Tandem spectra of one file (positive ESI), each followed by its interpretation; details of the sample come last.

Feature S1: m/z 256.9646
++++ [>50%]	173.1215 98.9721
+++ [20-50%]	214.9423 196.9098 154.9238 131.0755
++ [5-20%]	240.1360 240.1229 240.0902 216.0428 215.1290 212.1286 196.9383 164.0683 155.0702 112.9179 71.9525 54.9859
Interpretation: Likely inorganic or metal-containing ion. A better scan would help confirm this. Retention 0.1 min.

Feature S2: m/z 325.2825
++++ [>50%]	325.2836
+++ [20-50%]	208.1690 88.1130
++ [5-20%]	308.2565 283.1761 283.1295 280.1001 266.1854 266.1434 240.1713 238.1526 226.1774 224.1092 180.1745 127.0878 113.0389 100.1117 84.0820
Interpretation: Tentative composition C19H37N2O2+. A better scan would help confirm this. Retention 0.1 min.

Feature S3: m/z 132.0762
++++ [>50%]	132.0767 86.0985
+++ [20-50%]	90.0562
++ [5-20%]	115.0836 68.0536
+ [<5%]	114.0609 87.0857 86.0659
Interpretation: Ion formula C4H10N3O2+; adduct and structure open. A better scan would help confirm this. Retention 0.4 min.

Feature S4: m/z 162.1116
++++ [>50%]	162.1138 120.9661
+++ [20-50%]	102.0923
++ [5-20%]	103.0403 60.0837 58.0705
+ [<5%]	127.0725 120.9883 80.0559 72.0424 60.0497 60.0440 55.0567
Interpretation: Ion formula C7H16NO3+; adduct and structure open. Retention 0.4 min.

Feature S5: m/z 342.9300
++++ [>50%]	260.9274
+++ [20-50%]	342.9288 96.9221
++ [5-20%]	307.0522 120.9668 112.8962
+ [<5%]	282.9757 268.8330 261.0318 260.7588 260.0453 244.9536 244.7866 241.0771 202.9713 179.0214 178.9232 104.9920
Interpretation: Likely inorganic or metal-containing ion. Retention 0.4 min.

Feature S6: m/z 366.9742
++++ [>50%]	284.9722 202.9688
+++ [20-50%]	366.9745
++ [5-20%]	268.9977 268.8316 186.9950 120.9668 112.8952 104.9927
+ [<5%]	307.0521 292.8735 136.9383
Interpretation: Likely inorganic or metal-containing ion. Retention 0.4 min.

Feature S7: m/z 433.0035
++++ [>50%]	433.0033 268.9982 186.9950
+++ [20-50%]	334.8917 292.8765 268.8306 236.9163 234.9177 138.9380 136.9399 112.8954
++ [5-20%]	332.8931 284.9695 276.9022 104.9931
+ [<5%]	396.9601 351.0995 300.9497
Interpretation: Likely inorganic or metal-containing ion. Retention 0.4 min.

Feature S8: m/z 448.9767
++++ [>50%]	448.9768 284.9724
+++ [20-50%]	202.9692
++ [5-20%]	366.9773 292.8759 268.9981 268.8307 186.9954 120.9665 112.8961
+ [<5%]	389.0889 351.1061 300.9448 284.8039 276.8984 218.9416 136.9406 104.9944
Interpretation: Likely inorganic or metal-containing ion. Retention 0.4 min.

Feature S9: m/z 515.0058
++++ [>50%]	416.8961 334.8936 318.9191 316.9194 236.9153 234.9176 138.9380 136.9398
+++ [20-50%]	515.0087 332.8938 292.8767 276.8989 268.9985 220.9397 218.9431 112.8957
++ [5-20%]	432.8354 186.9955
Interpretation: Likely inorganic or metal-containing ion. Retention 0.4 min.

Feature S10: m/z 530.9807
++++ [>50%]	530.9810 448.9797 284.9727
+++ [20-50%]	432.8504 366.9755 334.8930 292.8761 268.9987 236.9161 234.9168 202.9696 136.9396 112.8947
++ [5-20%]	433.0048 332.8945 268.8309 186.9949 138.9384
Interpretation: Likely inorganic or metal-containing ion. Retention 0.4 min.

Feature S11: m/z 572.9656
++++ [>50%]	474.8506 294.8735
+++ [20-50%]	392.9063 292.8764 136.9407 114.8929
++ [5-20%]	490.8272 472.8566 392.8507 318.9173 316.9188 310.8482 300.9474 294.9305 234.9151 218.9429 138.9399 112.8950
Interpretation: Likely inorganic or metal-containing ion. Retention 0.4 min.

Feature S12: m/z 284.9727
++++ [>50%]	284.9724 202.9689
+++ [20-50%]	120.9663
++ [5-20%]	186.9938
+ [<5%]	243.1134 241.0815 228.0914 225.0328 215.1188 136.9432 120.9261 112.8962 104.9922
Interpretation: Likely inorganic or metal-containing ion. Retention 0.4 min.

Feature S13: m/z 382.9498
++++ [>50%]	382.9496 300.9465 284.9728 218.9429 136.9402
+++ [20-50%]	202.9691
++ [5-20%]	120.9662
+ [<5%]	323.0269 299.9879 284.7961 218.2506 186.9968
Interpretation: Likely inorganic or metal-containing ion. Retention 0.4 min.

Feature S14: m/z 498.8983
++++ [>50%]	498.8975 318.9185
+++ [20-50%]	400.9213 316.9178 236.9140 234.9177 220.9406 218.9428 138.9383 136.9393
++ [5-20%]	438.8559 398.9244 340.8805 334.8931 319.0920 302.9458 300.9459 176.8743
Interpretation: Likely inorganic or metal-containing ion. Retention 0.4 min.

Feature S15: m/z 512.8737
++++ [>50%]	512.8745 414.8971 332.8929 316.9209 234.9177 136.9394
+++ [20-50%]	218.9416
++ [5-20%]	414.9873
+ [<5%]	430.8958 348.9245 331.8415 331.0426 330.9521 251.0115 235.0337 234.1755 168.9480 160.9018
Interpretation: Likely inorganic or metal-containing ion. Retention 0.4 min.

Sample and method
Organism or sample type: Homo sapiens
Run details: method: reversed-phase LC-MS, positive mode, QTOF; treatment: peak exercise; clinical group: scleroderma with PAH; material: plasma
Dataset: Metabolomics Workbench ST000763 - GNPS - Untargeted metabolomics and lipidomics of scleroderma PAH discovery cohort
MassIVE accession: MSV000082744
